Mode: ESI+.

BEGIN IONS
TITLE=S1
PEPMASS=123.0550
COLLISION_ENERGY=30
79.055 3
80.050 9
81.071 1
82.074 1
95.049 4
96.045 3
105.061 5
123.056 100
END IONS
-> [M+H]+ of C6H6N2O; a weak lead is Nicotinamide, NC(=O)c1cccnc1 or something close to it. RT 238 s.

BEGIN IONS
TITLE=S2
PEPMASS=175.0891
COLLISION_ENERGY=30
88.022 100 C3H6NS+ (loss of C4H9NO)
114.957 7
115.964 4
116.972 3
117.980 7
130.033 89 C5H8NOS+ (loss of C2H7N)
132.967 3
161.008 5
165.971 4
175.090 13 precursor
END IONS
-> Likely formula C7H14N2OS ([M+H]+, ion C7H15N2OS+). RT 239 s.
Chance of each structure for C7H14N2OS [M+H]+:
- N,N-dimethylmorpholine-4-carbothioamide, CN(C)C(=S)N1CCOCC1, p=37%
- something else, p=63%

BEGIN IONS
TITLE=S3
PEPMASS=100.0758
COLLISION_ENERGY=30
50.074 1
55.055 7 C4H7+ (loss of CH3NO)
56.051 1 C3H6N+ (loss of C2H4O)
58.030 3 C2H4NO+ (loss of C3H6)
69.034 3 C4H5O+ (loss of CH5N)
71.050 2 C4H7O+ (loss of CH3N)
72.045 2 C3H6NO+ (loss of C2H4)
82.066 2 C5H8N+ (loss of H2O)
83.086 7
100.076 100 precursor
END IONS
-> Tentative composition C5H10NO+. RT 239 s.

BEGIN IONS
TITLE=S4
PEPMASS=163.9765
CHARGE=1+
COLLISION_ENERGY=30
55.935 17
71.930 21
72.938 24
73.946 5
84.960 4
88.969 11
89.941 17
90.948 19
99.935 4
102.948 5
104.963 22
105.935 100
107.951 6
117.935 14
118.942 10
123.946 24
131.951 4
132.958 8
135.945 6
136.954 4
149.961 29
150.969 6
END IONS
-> Likely inorganic or metal-containing ion. RT 239 s.

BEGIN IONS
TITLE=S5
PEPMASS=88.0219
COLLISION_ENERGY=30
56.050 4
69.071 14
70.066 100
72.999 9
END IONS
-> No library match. No confident formula. RT 240 s.

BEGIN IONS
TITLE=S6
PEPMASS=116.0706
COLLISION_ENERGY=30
56.050 11 C3H6N+ (loss of C2H4O2)
69.071 3
70.066 100 C4H8N+ (loss of CH2O2)
71.050 8 C4H7O+ (loss of CH3NO)
72.045 41 C3H6NO+ (loss of C2H4O)
84.045 28 C4H6NO+ (loss of CH4O)
84.960 34
88.076 60 C4H10NO+ (loss of CO)
99.045 5 C5H7O2+ (loss of NH3)
116.071 55 precursor
END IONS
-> Likely formula C5H9NO2 ([M+H]+, ion C5H10NO2+). RT 240 s.

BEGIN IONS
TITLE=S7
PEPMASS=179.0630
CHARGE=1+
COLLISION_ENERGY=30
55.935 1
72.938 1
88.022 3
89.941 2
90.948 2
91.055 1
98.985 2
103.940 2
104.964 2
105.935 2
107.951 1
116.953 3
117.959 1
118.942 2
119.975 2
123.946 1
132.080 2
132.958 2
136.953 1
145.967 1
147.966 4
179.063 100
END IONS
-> Likely inorganic or metal-containing ion. RT 240 s.

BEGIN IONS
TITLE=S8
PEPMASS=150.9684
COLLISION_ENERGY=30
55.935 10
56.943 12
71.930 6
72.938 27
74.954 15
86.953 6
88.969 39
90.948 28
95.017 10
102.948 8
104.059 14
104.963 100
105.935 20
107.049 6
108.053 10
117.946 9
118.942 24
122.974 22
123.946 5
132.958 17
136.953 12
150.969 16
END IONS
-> Likely inorganic or metal-containing ion. RT 240 s.

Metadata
Organism: Homo sapiens
Mass spectrometer: Agilent 6545 QTOF
Preparation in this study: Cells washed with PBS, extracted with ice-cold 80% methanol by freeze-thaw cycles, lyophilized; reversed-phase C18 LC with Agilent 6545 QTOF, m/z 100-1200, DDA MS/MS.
This injection: genotype: control (empty vector); strain: MDA-MB-231; extract: 80% methanol; material: breast cancer cells; chromatography: Reversed phase; Agilent InfityLab Poroshell 120 SB-C18 (100 x 2.1mm, 2.7um)
Study: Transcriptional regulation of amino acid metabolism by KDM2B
